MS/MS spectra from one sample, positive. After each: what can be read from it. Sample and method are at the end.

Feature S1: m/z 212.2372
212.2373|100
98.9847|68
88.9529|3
Ion formula probably C14H30N+. May be an in-source fragment. Retention 10.2 min.

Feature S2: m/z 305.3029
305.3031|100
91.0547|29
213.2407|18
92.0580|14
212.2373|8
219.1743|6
Composition C21H38N+; not identified further. What was isolated is the M+1 isotope of that ion. Retention 10.3 min.

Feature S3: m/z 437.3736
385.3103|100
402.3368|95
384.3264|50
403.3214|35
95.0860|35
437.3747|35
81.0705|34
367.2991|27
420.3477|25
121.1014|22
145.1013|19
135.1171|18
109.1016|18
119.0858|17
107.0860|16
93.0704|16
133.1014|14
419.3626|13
Composition C26H49N2O3+; not identified further. This scan alone may not settle the call. Estimated probability 0.92. Retention 10.3 min.
Peak assignments: 81.0705 C6H9+; 93.0704 C7H9+; 95.0860 C7H11+; 107.0860 C8H11+; 109.1016 C8H13+; 119.0858 C9H11+; 121.1014 C9H13+; 133.1014 C10H13+; 135.1171 C10H15+; 145.1013 C11H13+; 384.3264 C26H42NO+ (loss of 2 H2O + NH3); 402.3368 C26H44NO2+ (loss of H2O + NH3); 420.3477 C26H46NO3+ (loss of NH3); 437.3747 precursor

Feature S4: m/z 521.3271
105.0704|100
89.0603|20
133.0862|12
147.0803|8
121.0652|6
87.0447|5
Small ions: 147.0803 C10H11O+, 133.0862 C6H13O3+, 121.0652 C8H9O+, 105.0704 C8H9+, 89.0603 C4H9O2+, 87.0447 C4H7O2+. Possible markers: 89.0603 (polyethylene glycol unit). Formula: undetermined. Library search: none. Retention 10.3 min.

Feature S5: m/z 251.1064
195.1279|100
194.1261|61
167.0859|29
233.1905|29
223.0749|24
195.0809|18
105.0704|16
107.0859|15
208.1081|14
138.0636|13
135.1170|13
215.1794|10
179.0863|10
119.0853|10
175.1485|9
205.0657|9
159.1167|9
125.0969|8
Composition C17H15O2+; not identified further. This scan alone may not settle the call. Retention 10.3 min.

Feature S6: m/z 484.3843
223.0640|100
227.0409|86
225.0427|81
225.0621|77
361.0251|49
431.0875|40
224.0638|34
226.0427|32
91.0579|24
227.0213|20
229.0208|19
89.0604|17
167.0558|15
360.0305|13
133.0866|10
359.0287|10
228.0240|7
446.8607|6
Composition C24H54NO8+; not identified further. This scan alone may not settle the call. Retention 10.3 min.

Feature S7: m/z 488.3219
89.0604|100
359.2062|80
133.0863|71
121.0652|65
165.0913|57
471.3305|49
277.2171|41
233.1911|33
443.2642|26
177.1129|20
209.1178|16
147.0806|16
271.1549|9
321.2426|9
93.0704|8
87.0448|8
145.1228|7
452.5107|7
Neutral losses: C2H7N to 443.2642. Small ions: 145.1228 C8H17O2+, 133.0863 C6H13O3+, 121.0652 C8H9O+, 93.0704 C7H9+, 89.0604 C4H9O2+. Possible markers: 133.0863 (polyethylene glycol unit), 89.0604 (polyethylene glycol unit). Formula: undetermined. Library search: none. Retention 10.4 min.

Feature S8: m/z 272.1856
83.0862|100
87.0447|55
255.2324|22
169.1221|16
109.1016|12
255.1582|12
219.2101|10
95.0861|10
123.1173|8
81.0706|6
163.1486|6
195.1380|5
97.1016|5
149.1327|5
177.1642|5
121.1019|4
Likely formula C14H22O4 ([M+NH4]+, ion C14H26NO4+). Estimated probability 0.85. Retention 10.4 min.
Peak assignments: 81.0706 C6H9+ (loss of C8H17NO4); 83.0862 C6H11+ (loss of C8H15NO4); 87.0447 C4H7O2+ (loss of C10H19NO2); 95.0861 C7H11+ (loss of C7H15NO4); 97.1016 C7H13+ (loss of C7H13NO4); 109.1016 C8H13+ (loss of C6H13NO4); 121.1019 C9H13+ (loss of C5H13NO4); 123.1173 C9H15+ (loss of C5H11NO4); 149.1327 C11H17+ (loss of C3H9NO4); 163.1486 C12H19+ (loss of C2H7NO4); 169.1221 C10H17O2+ (loss of C4H9NO2); 177.1642 C13H21+ (loss of CH5NO4); 195.1380 C12H19O2+ (loss of C2H7NO2)
Structure candidates for C14H22O4 [M+NH4]+, most likely first: 0.25 6-(2-methylprop-2-enoyloxy)hexyl 2-methylprop-2-enoate, C=C(C)C(=O)OCCCCCCOC(=O)C(=C)C; 0.04 6-but-2-enoyloxyhexyl but-2-enoate, CC=CC(=O)OCCCCCCOC(=O)C=CC; 0.71 not listed

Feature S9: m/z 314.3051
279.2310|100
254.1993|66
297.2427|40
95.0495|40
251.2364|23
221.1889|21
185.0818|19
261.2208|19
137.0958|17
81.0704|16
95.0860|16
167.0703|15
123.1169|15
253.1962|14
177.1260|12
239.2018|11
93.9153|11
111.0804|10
Ion formula probably C19H40NO2+. The call may need more than this one scan. Retention 10.5 min.

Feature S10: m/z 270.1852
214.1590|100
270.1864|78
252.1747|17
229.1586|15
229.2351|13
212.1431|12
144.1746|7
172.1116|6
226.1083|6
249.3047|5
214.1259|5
Likely formula C18H23NO ([M+H]+, ion C18H24NO+). Estimated probability 0.84. Retention 10.7 min.
Peak assignments: 172.1116 C12H14N+ (loss of C6H10O); 212.1431 C15H18N+ (loss of C3H6O); 214.1590 C15H20N+ (loss of C3H4O); 229.1586 C16H21O+ (loss of C2H3N); 252.1747 C18H22N+ (loss of H2O); 270.1864 precursor

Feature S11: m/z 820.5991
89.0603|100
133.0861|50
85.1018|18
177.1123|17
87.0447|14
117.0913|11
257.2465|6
[M+NH4]+ of C40H82O15; a weak lead is CCCCCCCCCCCCOCCOCCOCCOCCOCCOCCOCCOCCOCCOCCOCCOCCOCCOCCO or something close to it. Estimated probability 0.56. Retention 10.7 min.
Peak assignments: 85.1018 C6H13+; 87.0447 C4H7O2+; 89.0603 C4H9O2+; 117.0913 C6H13O2+; 133.0861 C6H13O3+; 177.1123 C8H17O4+
Structure candidates for C40H82O15 [M+NH4]+, most likely first: 0.56 CCCCCCCCCCCCOCCOCCOCCOCCOCCOCCOCCOCCOCCOCCOCCOCCOCCOCCO; 0.44 not listed

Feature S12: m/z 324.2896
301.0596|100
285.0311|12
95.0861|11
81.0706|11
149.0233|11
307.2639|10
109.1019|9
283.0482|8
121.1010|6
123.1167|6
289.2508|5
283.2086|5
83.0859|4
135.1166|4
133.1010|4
Composition C20H38NO2+; not identified further. Some main peaks are unassigned, so the spectrum may be mixed. Retention 10.7 min.

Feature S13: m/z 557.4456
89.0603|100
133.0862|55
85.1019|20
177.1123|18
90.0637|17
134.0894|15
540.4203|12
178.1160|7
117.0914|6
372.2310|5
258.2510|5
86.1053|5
Neutral losses: NH3 to 540.4203. Small ions: 133.0862 C6H13O3+, 117.0914 C6H13O2+, 89.0603 C4H9O2+. Possible markers: 133.0862 (polyethylene glycol unit), 89.0603 (polyethylene glycol unit). Formula: undetermined. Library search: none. Retention 10.8 min.

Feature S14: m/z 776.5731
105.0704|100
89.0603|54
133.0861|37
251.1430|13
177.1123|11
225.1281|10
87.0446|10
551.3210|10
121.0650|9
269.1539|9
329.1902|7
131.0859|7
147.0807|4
Ion formula probably C38H82NO14+. Estimated probability 0.54. Retention 10.8 min.
Peak assignments: 87.0446 C4H7O2+; 89.0603 C4H9O2+; 105.0704 C8H9+; 121.0650 C8H9O+; 131.0859 C10H11+; 133.0861 C6H13O3+; 147.0807 C10H11O+; 177.1123 C8H17O4+; 225.1281 C16H17O+; 251.1430 C18H19O+; 269.1539 C18H21O2+; 329.1902 C24H25O+
Structure candidates for C38H78O14 [M+NH4]+, most likely first: 0.38 CCCCCCCCCCCCOCCOCCOCCOCCOCCOCCOCCOCCOCCOCCOCCOCCOCCO; 0.62 not listed

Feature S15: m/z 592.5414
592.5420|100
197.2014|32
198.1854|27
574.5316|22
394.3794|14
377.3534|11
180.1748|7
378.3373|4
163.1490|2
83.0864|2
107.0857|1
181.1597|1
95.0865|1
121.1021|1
Tentatively 1,14,27-triazacyclononatriacontane-2,15,28-trione, O=C1CCCCCCCCCCCNC(=O)CCCCCCCCCCCNC(=O)CCCCCCCCCCCN1 (C36H69N3O3, [M+H]+). Estimated probability 0.54. Retention 10.9 min.
Peak assignments: 83.0864 C6H11+; 95.0865 C7H11+; 107.0857 C8H11+; 121.1021 C9H13+; 163.1490 C12H19+; 180.1748 C12H22N+; 181.1597 C12H21O+; 197.2014 C12H25N2+; 198.1854 C12H24NO+; 377.3534 C24H45N2O+; 378.3373 C24H44NO2+; 394.3794 C24H48N3O+ (loss of C12H22O2); 574.5316 C36H68N3O2+ (loss of H2O); 592.5420 precursor
Structure candidates for C36H69N3O3 [M+H]+, most likely first: 0.54 1,14,27-triazacyclononatriacontane-2,15,28-trione, O=C1CCCCCCCCCCCNC(=O)CCCCCCCCCCCNC(=O)CCCCCCCCCCCN1; 0.46 not listed

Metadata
Source given for the study: environmental samples
Acquired on: Q Exactive
Preparation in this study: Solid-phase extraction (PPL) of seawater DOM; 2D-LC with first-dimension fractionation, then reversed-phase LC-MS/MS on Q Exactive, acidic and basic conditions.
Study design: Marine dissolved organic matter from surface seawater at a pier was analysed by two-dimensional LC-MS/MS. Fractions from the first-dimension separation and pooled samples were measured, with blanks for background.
Method: acidic mobile phase
Setting: surface seawater, pier
Material: seawater dissolved organic matter
Title: 2D-DOM I
